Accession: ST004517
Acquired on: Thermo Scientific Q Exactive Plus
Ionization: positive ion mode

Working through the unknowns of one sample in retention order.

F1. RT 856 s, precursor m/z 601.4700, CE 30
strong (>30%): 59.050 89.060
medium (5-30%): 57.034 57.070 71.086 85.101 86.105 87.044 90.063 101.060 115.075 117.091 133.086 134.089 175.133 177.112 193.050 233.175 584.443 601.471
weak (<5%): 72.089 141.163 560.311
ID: Tentatively CCCCCCCCCCOCC(C)OCC(C)OCCOCCOCCOCCOCCOCCOCCO or a related isomer (C30H62O10, [M+NH4]+). The selected precursor is its M+1 isotope peak. The spectrum may be mixed.

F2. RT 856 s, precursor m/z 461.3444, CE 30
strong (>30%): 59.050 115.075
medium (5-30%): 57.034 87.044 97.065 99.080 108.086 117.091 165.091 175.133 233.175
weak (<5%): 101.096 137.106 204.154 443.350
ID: By mass alone: 117.091 C6H13O2+, 115.075 C6H11O2+, 87.044 C4H7O2+, 59.050 C3H7O+, 57.034 C3H5O+.

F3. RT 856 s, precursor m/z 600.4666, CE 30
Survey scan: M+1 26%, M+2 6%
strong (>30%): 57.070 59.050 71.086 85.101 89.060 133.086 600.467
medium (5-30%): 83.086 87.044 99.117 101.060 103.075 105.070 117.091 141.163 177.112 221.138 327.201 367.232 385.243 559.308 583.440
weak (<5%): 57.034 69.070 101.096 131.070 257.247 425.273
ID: Precursor loses NH3 to 583.440. Tentatively CCCCCCCCCCOCC(C)OCC(C)OCCOCCOCCOCCOCCOCCOCCO or a related isomer (C30H62O10, [M+NH4]+). Class: Organooxygen compounds.
Structure candidates for C30H62O10 [M+NH4]+, most likely first: CCCCCCCCCCOCC(C)OCC(C)OCCOCCOCCOCCOCCOCCOCCO: 0.66; Polidocanol, CCCCCCCCCCCCOCCOCCOCCOCCOCCOCCOCCOCCOCCO: 0.07; other: 0.27

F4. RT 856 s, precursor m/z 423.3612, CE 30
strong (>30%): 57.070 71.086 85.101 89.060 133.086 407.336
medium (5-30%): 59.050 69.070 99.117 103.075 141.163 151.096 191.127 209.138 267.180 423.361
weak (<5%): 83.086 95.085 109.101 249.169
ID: By mass alone: 133.086 C6H13O3+, 89.060 C4H9O2+, 85.101 C6H13+, 71.086 C5H11+, 57.070 C4H9+. Commonly read as 133.086 (polyethylene glycol unit), 89.060 (polyethylene glycol unit), though other structures fit.

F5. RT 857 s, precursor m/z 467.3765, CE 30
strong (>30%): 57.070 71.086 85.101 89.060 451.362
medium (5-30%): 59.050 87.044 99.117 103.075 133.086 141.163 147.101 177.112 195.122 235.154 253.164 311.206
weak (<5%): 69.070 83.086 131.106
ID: By mass alone: 89.060 C4H9O2+, 85.101 C6H13+, 71.086 C5H11+, 59.050 C3H7O+, 57.070 C4H9+. Commonly read as 89.060 (polyethylene glycol unit), though other structures fit.

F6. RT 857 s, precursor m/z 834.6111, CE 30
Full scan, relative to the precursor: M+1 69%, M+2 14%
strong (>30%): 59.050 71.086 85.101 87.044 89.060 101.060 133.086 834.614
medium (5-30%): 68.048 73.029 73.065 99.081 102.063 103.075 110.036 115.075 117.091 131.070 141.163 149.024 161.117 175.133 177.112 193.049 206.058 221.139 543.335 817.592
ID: Tentatively CCCCCCCCCCCCCOCCOCCOCCOCCOCCOCCOCCOCCOCCOCCOCCOCCOCCOCCO or a related isomer (C41H84O15, [M+NH4]+). Class: Organooxygen compounds.
Structure candidates for C41H84O15 [M+NH4]+, most likely first: CCCCCCCCCCCCCOCCOCCOCCOCCOCCOCCOCCOCCOCCOCCOCCOCCOCCOCCO: 0.15; CCCCCCCCCCOCC(C)OCC(C)OCC(C)OCCOCCOCCOCCOCCOCCOCCOCCOCCOCCOCCO (in silico): 0.10; other: 0.75

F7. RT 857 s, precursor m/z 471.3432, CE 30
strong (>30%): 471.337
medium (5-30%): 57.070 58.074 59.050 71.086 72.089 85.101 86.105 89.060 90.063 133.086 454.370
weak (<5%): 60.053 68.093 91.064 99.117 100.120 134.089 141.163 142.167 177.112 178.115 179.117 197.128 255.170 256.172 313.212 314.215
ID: By mass alone: 89.060 C4H9O2+, 85.101 C6H13+, 71.086 C5H11+, 59.050 C3H7O+, 57.070 C4H9+. Commonly read as 89.060 (polyethylene glycol unit), though other structures fit. Ranked ion formulas (unconfirmed): C25H47N2O6+ 0.09. The spectrum may be mixed.

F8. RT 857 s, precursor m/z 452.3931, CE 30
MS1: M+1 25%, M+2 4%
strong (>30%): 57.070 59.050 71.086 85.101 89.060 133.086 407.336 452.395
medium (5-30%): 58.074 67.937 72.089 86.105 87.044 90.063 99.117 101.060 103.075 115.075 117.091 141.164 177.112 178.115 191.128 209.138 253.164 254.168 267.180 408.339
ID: Precursor loses C2H7N to 407.336. Best ion formula, uncertain: C24H54NO6+.

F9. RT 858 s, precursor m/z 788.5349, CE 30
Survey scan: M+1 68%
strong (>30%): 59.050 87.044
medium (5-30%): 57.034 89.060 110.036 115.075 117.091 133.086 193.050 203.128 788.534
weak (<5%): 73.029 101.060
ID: Best ion formula, uncertain: C38H78NO15+. The call may need more than this one scan.
Structure candidates for C38H74O15 [M+NH4]+, most likely first: CCCCCCCCCCCC(=O)OCCOCCOCCOCCOCCOCCOCCOCCOCCOCCOCCOCCOC(C)=O: 0.08; CCCCCCCCCCCC(=O)OCCOCCOCCOCCOCCOCCOCCOCCOCCOCCOCCOCCC(=O)OC: 0.04; other: 0.88

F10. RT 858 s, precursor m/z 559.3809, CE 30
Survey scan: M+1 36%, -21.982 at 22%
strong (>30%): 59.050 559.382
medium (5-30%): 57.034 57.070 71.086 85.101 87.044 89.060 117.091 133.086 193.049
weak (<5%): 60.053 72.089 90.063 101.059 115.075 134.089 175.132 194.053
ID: Best ion formula, uncertain: C28H56NaO9+. Another ion of the same compound would help confirm this.

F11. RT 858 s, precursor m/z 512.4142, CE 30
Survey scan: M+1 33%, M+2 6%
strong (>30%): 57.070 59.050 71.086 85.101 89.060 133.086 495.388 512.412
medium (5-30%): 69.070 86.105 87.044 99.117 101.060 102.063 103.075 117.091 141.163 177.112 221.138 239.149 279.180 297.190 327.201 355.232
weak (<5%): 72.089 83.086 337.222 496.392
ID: Precursor loses NH3 to 495.388. Tentatively Dodecylheptaglycol, CCCCCCCCCCCCOCCOCCOCCOCCOCCOCCOCCO or a related isomer (C26H54O8, [M+NH4]+).
Structure candidates for C26H54O8 [M+NH4]+, most likely first: Dodecylheptaglycol, CCCCCCCCCCCCOCCOCCOCCOCCOCCOCCOCCO: 0.51; other: 0.49

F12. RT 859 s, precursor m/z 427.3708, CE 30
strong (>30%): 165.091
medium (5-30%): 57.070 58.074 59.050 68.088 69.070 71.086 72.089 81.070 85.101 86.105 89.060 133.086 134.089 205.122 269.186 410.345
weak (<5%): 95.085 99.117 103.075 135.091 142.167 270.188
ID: By mass alone: 133.086 C6H13O3+, 89.060 C4H9O2+, 85.101 C6H13+, 71.086 C5H11+, 57.070 C4H9+. Commonly read as 89.060 (polyethylene glycol unit), though other structures fit. The spectrum may be mixed.

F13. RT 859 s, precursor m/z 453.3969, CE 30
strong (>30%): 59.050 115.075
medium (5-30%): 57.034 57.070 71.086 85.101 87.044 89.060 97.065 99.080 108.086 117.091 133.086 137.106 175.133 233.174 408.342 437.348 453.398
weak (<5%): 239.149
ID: By mass alone: 117.091 C6H13O2+, 115.075 C6H11O2+, 89.060 C4H9O2+, 85.101 C6H13+, 59.050 C3H7O+. Commonly read as 89.060 (polyethylene glycol unit), though other structures fit. The spectrum may be mixed.

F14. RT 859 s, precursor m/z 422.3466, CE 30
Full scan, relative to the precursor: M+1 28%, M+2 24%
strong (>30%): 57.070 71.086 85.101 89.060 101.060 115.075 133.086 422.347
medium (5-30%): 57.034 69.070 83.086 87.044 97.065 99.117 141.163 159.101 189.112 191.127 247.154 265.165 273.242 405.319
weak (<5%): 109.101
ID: Precursor loses NH3 to 405.319. Best ion formula, uncertain: C22H48NO6+.

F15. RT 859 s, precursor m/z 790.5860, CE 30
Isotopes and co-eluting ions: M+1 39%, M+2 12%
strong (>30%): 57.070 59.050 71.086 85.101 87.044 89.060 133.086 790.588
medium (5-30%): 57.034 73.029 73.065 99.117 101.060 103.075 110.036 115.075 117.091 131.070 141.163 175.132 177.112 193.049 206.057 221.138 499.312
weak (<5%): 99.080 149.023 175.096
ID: C39H84NO14+; most likely C39H80O14 as [M+NH4]+. No structure assigned.
Structure candidates for C39H80O14 [M+NH4]+, most likely first: CCCCCCCCCCOCC(C)OCC(C)OCC(C)OCCOCCOCCOCCOCCOCCOCCOCCOCCOCCO (in silico): 0.15; CCCCCCCCCCCCCOCCOCCOCCOCCOCCOCCOCCOCCOCCOCCOCCOCCOCCO: 0.03; other: 0.82

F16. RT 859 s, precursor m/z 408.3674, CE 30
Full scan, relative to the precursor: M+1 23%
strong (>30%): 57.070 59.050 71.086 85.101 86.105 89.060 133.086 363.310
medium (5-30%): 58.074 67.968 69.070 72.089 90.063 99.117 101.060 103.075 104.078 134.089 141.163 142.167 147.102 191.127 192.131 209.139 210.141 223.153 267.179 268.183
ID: Precursor loses C2H7N to 363.310. Tentatively 2-[2-[2-(2-tetradecoxyethoxy)ethoxy]ethoxy]ethanol, CCCCCCCCCCCCCCOCCOCCOCCOCCO or a related isomer (C22H46O5, [M+NH4]+).
Structure candidates for C22H46O5 [M+NH4]+, most likely first: 2-[2-[2-(2-tetradecoxyethoxy)ethoxy]ethoxy]ethanol, CCCCCCCCCCCCCCOCCOCCOCCOCCO: 0.38; 1-[2-[2-[2-(2-methoxyethoxy)ethoxy]ethoxy]ethoxy]tridecane, CCCCCCCCCCCCCOCCOCCOCCOCCOC: 0.04; other: 0.58

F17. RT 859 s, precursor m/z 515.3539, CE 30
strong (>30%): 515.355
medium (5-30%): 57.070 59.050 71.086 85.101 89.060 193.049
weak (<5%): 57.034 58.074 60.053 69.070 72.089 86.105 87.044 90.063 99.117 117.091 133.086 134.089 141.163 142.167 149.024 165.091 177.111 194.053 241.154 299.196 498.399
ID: By mass alone: 89.060 C4H9O2+, 85.101 C6H13+, 71.086 C5H11+, 59.050 C3H7O+, 57.070 C4H9+. Commonly read as 89.060 (polyethylene glycol unit), though other structures fit. The spectrum may be mixed.

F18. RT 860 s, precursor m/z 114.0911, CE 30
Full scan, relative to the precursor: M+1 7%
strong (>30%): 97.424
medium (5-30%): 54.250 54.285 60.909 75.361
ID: Best ion formula, uncertain: C6H12NO+. This scan alone may not settle the call. Some main peaks are unassigned, so the spectrum may be mixed.

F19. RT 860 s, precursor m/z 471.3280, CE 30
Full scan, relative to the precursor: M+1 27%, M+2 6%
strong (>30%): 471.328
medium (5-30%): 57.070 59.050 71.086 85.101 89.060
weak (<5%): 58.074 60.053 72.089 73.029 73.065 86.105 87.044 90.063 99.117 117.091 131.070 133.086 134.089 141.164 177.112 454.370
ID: By mass alone: 89.060 C4H9O2+, 85.101 C6H13+, 71.086 C5H11+, 59.050 C3H7O+, 57.070 C4H9+. Commonly read as 89.060 (polyethylene glycol unit), though other structures fit. Ranked ion formulas (unconfirmed): C24H48NaO7+ 0.26.
